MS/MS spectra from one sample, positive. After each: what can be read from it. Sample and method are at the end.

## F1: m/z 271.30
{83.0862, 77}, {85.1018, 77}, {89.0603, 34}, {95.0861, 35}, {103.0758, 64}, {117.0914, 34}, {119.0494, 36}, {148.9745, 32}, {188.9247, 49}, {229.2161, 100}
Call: Low-mass fragments fit 85.1018 C6H13+. Retention time: 764 s.

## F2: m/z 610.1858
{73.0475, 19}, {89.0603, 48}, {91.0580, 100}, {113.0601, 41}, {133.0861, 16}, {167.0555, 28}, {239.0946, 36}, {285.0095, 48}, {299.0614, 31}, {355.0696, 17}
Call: Low-mass fragments fit 133.0861 C6H13O3+, 113.0601 C6H9O2+, 89.0603 C4H9O2+. Retention time: 764 s.

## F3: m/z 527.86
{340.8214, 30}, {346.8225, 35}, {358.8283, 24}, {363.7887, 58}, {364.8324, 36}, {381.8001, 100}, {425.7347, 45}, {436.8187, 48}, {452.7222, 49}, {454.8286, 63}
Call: Likely inorganic or metal-containing ion. Retention time: 764 s.

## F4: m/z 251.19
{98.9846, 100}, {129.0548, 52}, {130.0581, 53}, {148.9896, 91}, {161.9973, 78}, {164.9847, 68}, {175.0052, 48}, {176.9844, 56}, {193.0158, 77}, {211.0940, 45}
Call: Unassigned. Retention time: 761 s.

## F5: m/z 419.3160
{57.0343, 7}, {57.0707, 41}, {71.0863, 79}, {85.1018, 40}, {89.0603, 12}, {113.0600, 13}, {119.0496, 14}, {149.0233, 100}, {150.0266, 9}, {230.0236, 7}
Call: Low-mass fragments fit 113.0600 C6H9O2+, 89.0603 C4H9O2+, 85.1018 C6H13+, 71.0863 C5H11+, 57.0707 C4H9+, 57.0343 C3H5O+. Retention time: 763 s.

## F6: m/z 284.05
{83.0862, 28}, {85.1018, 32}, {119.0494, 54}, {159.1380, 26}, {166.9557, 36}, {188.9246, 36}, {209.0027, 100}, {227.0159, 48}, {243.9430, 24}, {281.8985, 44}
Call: Low-mass fragments fit 83.0862 C6H11+. Retention time: 762 s.

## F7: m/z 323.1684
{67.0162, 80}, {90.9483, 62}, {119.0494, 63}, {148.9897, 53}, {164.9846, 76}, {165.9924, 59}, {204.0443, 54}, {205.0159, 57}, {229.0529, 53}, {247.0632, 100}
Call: Unassigned. Retention time: 765 s.

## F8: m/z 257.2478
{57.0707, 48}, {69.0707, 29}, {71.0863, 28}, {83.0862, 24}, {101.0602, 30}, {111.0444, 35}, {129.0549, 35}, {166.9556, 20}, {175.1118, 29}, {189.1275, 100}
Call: Low-mass fragments fit 101.0602 C5H9O2+, 83.0862 C6H11+, 71.0863 C5H11+, 69.0707 C5H9+. Retention time: 765 s.

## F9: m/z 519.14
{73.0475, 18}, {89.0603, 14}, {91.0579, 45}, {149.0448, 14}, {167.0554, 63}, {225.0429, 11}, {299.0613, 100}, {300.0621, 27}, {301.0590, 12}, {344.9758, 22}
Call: Likely siloxane background ion. Retention time: 762 s.

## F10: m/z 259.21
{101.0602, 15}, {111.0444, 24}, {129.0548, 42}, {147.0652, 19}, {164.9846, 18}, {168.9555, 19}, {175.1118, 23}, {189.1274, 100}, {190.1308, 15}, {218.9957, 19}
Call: Unknown. Retention time: 761 s.

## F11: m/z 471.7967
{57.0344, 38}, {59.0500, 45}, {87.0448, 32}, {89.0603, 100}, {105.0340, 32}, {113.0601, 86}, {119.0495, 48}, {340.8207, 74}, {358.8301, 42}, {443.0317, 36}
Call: Low-mass fragments fit 113.0601 C6H9O2+, 89.0603 C4H9O2+, 87.0448 C4H7O2+, 59.0500 C3H7O+. Retention time: 764 s.

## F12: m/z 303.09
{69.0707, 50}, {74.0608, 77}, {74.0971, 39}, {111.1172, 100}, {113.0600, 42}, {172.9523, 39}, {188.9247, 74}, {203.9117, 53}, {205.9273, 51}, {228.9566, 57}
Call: Low-mass fragments fit 113.0600 C6H9O2+, 111.1172 C8H15+, 74.0971 C4H12N+, 74.0608 C3H8NO+, 69.0707 C5H9+. Retention time: 763 s.

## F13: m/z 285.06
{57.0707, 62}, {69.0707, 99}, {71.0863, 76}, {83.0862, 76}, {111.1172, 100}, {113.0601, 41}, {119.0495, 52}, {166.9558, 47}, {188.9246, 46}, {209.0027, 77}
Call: Low-mass fragments fit 113.0601 C6H9O2+, 83.0862 C6H11+, 71.0863 C5H11+, 69.0707 C5H9+. Retention time: 762 s.

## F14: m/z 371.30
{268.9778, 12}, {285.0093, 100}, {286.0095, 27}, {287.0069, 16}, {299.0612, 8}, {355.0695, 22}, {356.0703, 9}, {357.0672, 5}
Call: Likely siloxane background ion. Retention time: 762 s.

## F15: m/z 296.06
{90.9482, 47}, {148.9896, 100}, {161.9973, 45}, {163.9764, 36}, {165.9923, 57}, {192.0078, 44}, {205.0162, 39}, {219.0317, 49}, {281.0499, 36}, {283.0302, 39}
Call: No annotation. Retention time: 765 s.

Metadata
Organism or sample type: Theonella swinhoei
Mass spectrometer: Q Exactive
Preparation in this study: Sponge extracts analysed by LC-MS on a Q Exactive; extraction phases and collision energy settings varied between runs.
Data set: Theonella swinhoei (white chemotype)
Accession: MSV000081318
